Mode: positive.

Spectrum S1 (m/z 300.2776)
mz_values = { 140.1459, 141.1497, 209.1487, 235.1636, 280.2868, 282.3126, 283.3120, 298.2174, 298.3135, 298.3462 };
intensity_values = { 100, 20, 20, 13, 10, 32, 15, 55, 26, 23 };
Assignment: Formula: undetermined. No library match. Retention 346 s.

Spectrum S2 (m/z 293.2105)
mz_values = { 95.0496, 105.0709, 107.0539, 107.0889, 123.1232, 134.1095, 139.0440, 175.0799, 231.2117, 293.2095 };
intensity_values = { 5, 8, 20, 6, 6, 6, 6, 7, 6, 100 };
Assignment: Low-mass fragments fit 105.0709 C8H9+. Formula: undetermined. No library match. Retention 349 s.

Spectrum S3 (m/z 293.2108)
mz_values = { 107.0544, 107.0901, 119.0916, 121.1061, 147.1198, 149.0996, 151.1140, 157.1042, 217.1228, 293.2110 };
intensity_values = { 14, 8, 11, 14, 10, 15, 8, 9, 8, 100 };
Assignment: The ion is C18H29O3+. Retention 352 s.

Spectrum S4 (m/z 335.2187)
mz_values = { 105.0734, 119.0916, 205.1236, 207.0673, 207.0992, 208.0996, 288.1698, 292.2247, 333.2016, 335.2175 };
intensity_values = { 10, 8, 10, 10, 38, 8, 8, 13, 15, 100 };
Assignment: Formula: undetermined. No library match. Retention 352 s.

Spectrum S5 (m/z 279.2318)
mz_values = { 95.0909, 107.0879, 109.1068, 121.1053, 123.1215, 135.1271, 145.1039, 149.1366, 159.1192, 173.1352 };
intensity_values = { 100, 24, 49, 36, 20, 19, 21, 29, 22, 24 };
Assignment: The ion is C18H31O2+. Some main peaks are unassigned, so the spectrum may be mixed. Retention 360 s.

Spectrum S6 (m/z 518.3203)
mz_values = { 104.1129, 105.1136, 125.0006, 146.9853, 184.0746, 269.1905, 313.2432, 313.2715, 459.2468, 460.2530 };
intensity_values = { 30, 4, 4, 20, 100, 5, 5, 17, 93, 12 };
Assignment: The ion is C24H50NNaO7P+. This scan alone may not settle the call. Retention 362 s.

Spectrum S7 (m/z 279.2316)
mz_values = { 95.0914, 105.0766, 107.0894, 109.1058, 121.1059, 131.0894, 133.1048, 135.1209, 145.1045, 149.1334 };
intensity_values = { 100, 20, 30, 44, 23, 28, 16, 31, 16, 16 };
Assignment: The ion is C18H31O2+. This scan alone may not settle the call. Some main peaks are unassigned, so the spectrum may be mixed. Retention 370 s.

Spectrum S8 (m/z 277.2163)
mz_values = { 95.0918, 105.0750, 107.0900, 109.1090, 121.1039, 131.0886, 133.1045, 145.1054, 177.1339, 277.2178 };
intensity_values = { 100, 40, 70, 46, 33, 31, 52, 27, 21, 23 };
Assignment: The ion is C18H29O2+. This scan alone may not settle the call. Some main peaks are unassigned, so the spectrum may be mixed. Retention 373 s.

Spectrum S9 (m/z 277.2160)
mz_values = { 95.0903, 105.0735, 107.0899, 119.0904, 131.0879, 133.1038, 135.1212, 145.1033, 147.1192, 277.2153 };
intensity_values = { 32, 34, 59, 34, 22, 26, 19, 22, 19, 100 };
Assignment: The ion is C18H29O2+. This scan alone may not settle the call. Some main peaks are unassigned, so the spectrum may be mixed. Retention 378 s.

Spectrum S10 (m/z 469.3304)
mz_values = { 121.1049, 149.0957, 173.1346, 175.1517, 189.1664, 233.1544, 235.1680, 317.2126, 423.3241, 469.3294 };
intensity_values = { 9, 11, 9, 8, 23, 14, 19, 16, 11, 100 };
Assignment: Possibly a dimer of the ion at 235.1680. Low-mass fragments fit 173.1346 C13H17+. Formula: undetermined. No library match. Retention 385 s.

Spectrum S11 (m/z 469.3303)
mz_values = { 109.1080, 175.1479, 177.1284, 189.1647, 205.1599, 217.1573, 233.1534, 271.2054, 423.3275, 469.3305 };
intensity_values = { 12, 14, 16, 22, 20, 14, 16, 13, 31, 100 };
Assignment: The ion is C30H45O4+. Retention 388 s.

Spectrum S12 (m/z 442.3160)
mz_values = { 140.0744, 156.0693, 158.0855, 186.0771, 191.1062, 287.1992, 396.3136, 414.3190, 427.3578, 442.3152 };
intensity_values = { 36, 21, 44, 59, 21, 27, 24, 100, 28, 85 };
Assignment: Tentative composition C24H44NO6+. This scan alone may not settle the call. Retention 395 s.

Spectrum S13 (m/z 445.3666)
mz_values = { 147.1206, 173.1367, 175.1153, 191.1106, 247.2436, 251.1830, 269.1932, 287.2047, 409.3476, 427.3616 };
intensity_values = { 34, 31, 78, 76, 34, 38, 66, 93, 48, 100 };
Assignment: Precursor loses H2O to 427.3616, 2 H2O to 409.3476. Formula: undetermined. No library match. Retention 395 s.

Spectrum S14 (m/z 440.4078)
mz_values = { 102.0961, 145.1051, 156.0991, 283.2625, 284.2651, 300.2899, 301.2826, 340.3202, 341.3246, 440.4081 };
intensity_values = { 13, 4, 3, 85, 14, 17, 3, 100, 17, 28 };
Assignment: The ion is C27H54NO3+. This scan alone may not settle the call. Retention 404 s.

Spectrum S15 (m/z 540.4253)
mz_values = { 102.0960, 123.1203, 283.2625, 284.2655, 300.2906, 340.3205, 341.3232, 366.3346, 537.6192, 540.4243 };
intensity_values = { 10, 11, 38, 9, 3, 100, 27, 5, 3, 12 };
assignment = ["", "", "C18H35O2+", "", "", "C21H42NO2+", "", "", "", "C31H58NO6+ (precursor)"]
Assignment: Likely formula C31H57NO6 ([M+H]+, ion C31H58NO6+). Likely class: Fatty Acyls. Confidence 0.81. Retention 409 s.
Ranked candidates for C31H57NO6 [M+H]+: 0.23 CCCCCCCCCCCCCCCC(=O)OCCN1C(C)(C)CC(OC(=O)CCC(=O)O)CC1(C)C (in silico) | 0.77 none of these

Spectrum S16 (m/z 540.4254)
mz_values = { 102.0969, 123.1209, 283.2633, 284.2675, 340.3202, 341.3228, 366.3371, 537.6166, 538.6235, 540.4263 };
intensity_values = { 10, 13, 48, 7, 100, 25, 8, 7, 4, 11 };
assignment = ["", "", "C18H35O2+", "", "C21H42NO2+", "", "C23H44NO2+ (loss of C8H14O4)", "", "", "C31H58NO6+ (precursor)"]
Assignment: Likely formula C31H57NO6 ([M+H]+, ion C31H58NO6+). Likely class: Fatty Acyls. Confidence 0.81. Retention 410 s.
Ranked candidates for C31H57NO6 [M+H]+: 0.23 CCCCCCCCCCCCCCCC(=O)OCCN1C(C)(C)CC(OC(=O)CCC(=O)O)CC1(C)C (in silico) | 0.77 none of these

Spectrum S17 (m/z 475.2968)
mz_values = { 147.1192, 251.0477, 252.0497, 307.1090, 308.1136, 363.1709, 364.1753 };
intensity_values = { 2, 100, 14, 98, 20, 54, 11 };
assignment = ["", "C12H12O4P+", "", "C16H20O4P+ (loss of C12H24)", "", "", ""]
Assignment: Likely formula C28H43O4P ([M+H]+, ion C28H44O4P+). Likely class: Organic phosphoric acids and derivatives. Confidence 0.90. Retention 419 s.
Ranked candidates for C28H43O4P [M+H]+: 0.30 bis(2,4-ditert-butylphenyl) hydrogen phosphate, CC(C)(C)c1ccc(OP(=O)(O)Oc2ccc(C(C)(C)C)cc2C(C)(C)C)c(C(C)(C)C)c1 | 0.07 bis(2,6-ditert-butylphenyl) hydrogen phosphate, CC(C)(C)c1cccc(C(C)(C)C)c1OP(=O)(O)Oc1c(C(C)(C)C)cccc1C(C)(C)C | 0.04 CC(C)(C)CC(C)(C)c1ccc(OP(=O)(O)Oc2ccc(C(C)(C)CC(C)(C)C)cc2)cc1 | 0.03 bis(3,5-ditert-butylphenyl) hydrogen phosphate, CC(C)(C)c1cc(OP(=O)(O)Oc2cc(C(C)(C)C)cc(C(C)(C)C)c2)cc(C(C)(C)C)c1 | 0.56 none of these

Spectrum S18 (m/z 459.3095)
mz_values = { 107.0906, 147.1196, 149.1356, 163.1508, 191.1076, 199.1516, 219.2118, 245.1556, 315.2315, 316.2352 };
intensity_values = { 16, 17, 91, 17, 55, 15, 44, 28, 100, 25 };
assignment = ["", "", "", "", "C12H15O2+", "", "C16H27+", "C16H21O2+", "C21H31O2+ (loss of C7H12O3)", ""]
Assignment: Tentative composition C28H43O5+. The call may need more than this one scan. Confidence 0.67. Retention 436 s.

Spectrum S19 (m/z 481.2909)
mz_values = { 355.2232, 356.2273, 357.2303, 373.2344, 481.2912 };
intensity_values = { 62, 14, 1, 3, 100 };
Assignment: The ion is C28H42NaO5+. This ion alone may not settle the call. Retention 438 s.

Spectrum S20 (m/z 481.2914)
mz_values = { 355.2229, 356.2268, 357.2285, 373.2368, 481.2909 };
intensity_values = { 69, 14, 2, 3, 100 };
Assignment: The ion is C28H42NaO5+. This ion alone may not settle the call. Retention 439 s.

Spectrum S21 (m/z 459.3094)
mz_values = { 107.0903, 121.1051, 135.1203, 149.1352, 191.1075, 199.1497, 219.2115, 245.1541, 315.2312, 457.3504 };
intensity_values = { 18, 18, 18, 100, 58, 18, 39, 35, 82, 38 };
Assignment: Formula: undetermined. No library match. Retention 439 s.

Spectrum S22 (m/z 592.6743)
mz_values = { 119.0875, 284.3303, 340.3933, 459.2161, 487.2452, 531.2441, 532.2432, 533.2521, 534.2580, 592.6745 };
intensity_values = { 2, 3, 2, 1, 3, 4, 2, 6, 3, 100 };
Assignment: Tentative composition C41H86N+. This scan alone may not settle the call. Retention 452 s.

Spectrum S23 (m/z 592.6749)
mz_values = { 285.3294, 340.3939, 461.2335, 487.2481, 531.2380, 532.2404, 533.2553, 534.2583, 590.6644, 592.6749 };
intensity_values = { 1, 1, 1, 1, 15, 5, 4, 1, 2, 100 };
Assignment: Tentative composition C41H86N+. Retention 466 s.

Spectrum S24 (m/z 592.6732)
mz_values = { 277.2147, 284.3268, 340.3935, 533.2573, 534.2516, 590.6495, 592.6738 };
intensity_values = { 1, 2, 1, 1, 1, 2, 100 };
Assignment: Tentative composition C41H86N+. This scan alone may not settle the call. Retention 473 s.

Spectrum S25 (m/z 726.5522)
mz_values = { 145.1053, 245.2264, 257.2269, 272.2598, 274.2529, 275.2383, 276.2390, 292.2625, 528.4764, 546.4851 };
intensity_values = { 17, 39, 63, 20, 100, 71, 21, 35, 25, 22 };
assignment = ["", "C18H29+", "C19H29+", "C16H34NO2+", "C19H32N+", "C19H31O+", "", "", "", ""]
Assignment: Likely formula C41H75NO9 ([M+H]+, ion C41H76NO9+). Likely class: Sphingolipids. Confidence 0.96. Retention 475 s.

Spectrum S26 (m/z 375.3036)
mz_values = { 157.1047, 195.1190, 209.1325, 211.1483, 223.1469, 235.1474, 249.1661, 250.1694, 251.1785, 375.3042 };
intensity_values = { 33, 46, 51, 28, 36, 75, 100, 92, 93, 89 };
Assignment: Tentative composition C28H39+. This ion alone may not settle the call. Retention 479 s.

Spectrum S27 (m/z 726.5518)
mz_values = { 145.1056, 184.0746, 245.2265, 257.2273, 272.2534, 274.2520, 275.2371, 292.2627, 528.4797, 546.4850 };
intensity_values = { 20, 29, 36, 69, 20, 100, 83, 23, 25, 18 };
assignment = ["", "C9H12O4+•", "C18H29+", "C19H29+", "C20H32+•", "", "C19H31O+", "", "C35H62NO2+ (loss of C6H14O7)", ""]
Assignment: Likely formula C41H75NO9 ([M+H]+, ion C41H76NO9+). Likely class: Sphingolipids. Confidence 0.94. Retention 481 s.

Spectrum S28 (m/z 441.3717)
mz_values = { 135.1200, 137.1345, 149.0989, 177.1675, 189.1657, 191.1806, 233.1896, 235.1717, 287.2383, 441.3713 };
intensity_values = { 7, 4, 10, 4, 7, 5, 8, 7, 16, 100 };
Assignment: Low-mass fragments fit 137.1345 C10H17+. Formula: undetermined. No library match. Retention 490 s.

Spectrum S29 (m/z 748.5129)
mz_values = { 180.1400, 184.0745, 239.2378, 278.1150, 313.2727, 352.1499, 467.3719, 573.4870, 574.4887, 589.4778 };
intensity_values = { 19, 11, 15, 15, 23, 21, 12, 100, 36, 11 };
assignment = ["C11H18NO+", "C5H15NO4P+", "C16H31O+", "C11H21NO5P+", "", "", "", "", "", "C37H66O3P+ (loss of C2H9NO7)"]
Assignment: Tentative composition C39H75NO10P+. Confidence 0.55. Retention 490 s.

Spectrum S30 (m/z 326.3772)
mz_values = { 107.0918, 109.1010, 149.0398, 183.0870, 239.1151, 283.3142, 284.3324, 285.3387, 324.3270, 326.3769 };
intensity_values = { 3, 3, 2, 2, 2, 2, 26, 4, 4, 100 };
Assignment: Precursor loses C3H6 to 284.3324. Formula candidates: C22H48N+ 0.42. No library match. Retention 495 s.

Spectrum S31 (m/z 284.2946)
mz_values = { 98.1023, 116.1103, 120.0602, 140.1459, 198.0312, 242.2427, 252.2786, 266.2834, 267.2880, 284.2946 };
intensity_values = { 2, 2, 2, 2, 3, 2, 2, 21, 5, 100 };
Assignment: The ion is C18H38NO+. This scan alone may not settle the call. Retention 507 s.

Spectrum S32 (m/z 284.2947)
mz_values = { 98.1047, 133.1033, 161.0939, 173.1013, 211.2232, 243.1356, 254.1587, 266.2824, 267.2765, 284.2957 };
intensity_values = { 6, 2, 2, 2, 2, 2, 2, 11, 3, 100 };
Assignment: The ion is C18H38NO+. Retention 508 s.

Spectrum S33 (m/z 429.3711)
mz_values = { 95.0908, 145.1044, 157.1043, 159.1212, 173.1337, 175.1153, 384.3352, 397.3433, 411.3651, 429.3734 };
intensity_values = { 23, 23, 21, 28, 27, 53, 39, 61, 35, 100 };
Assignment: The ion is C29H49O2+. Retention 519 s.

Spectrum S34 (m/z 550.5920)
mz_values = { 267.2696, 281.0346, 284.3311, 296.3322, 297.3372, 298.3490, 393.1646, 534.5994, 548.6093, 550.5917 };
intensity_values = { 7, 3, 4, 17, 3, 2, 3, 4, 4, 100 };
assignment = ["C18H35O+", "", "C19H42N+", "C20H42N+", "", "C20H44N+", "", "", "", "C37H76NO+ (precursor)"]
Assignment: Tentative composition C37H76NO+. Confidence 0.80. Retention 524 s.

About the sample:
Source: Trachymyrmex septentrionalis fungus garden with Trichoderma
Mass spectrometer: impact
Study design: Extracts of Trachymyrmex septentrionalis fungus garden and ants (adults, and treated groups) colonized or treated with three Trichoderma strains, compared with PBS control. The design aims to profile metabolites produced by Trichoderma in fungus gardens.
Extract: dichloromethane-methanol 2:1
Material: fungus garden
Dataset: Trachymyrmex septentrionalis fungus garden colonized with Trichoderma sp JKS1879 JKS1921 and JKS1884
Keywords: Fungus garden, Trichoderma
MassIVE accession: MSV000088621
